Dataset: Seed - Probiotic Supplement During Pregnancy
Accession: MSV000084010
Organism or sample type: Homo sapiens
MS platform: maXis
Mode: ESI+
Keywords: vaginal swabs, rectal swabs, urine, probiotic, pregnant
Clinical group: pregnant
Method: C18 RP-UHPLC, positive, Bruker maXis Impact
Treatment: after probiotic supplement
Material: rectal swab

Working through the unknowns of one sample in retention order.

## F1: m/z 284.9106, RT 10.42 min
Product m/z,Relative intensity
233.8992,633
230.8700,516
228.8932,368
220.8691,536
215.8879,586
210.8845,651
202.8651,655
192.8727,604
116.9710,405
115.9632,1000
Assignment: Reads as inorganic or metal-containing ion.

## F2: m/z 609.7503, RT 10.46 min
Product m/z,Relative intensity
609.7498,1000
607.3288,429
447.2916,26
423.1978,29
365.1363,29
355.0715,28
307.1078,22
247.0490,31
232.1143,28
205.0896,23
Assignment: Reads as siloxane background ion. A better scan would help confirm this.

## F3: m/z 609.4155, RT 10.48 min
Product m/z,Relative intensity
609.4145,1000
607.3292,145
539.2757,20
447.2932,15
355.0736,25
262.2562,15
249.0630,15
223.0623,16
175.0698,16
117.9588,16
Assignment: Reads as siloxane background ion. A better scan would help confirm this.

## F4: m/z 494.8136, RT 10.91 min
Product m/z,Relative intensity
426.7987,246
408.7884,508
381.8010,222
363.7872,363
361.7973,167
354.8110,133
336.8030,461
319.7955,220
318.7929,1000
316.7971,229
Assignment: Reads as inorganic or metal-containing ion.

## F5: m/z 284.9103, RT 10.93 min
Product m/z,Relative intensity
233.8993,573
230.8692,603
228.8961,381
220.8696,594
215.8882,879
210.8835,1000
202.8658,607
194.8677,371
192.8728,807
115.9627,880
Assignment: Reads as inorganic or metal-containing ion.

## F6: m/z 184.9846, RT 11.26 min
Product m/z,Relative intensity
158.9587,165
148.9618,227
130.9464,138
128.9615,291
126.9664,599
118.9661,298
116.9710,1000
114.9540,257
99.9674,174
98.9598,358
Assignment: Reads as inorganic or metal-containing ion.

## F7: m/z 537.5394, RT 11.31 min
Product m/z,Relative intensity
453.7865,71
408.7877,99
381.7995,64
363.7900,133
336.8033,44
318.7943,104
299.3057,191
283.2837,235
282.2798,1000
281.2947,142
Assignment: [M+H]+ of C34H68N2O2; a weak lead is N-[2-(hexadecanoylamino)ethyl]hexadecanamide, CCCCCCCCCCCCCCCC(=O)NCCNC(=O)CCCCCCCCCCCCCCC or something close to it. Class: Fatty Acyls.
Candidates for C34H68N2O2 [M+H]+, with the chance of each: 0.65 N-[2-(hexadecanoylamino)ethyl]hexadecanamide, CCCCCCCCCCCCCCCC(=O)NCCNC(=O)CCCCCCCCCCCCCCC | 0.35 something else
Peak assignments: 281.2947: C18H37N2+ | 282.2798: C18H36NO+ | 299.3057: C18H39N2O+

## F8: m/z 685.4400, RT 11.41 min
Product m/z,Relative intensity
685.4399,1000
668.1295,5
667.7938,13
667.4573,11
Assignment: Composition C42H63NaO4P+; not identified further. Another ion of the same compound would help confirm this.

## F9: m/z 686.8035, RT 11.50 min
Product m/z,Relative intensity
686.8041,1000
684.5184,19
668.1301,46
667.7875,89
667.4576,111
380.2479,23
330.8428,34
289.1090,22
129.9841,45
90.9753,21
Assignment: Reads as inorganic or metal-containing ion. A better scan would help confirm this.

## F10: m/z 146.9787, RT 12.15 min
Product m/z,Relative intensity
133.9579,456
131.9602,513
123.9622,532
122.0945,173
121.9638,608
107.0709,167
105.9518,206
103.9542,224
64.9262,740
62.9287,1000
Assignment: Reads as inorganic or metal-containing ion.

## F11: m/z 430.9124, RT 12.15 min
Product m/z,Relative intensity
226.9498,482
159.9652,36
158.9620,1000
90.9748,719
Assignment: Reads as inorganic or metal-containing ion.

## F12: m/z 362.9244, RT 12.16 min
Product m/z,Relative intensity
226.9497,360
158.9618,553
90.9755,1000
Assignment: Reads as inorganic or metal-containing ion.

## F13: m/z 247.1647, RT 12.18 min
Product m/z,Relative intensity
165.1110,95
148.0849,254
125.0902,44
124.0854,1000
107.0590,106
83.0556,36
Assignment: Tentative composition C12H19N6+.
Peak assignments: 107.0590: C6H7N2+ | 124.0854: C6H10N3+ | 148.0849: C8H10N3+ (C4H9N3 lost) | 165.1110: C8H13N4+ (C4H6N2 lost)

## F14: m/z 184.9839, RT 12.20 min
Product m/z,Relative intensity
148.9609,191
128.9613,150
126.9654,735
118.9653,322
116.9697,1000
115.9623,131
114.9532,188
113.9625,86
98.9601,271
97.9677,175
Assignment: Reads as inorganic or metal-containing ion.

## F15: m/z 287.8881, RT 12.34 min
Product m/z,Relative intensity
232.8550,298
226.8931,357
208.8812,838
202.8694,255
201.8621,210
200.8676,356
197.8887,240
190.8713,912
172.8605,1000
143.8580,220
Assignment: Reads as inorganic or metal-containing ion.

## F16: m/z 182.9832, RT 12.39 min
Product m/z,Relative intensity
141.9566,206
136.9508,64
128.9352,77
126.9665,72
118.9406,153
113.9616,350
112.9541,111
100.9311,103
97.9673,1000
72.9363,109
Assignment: Reads as inorganic or metal-containing ion.
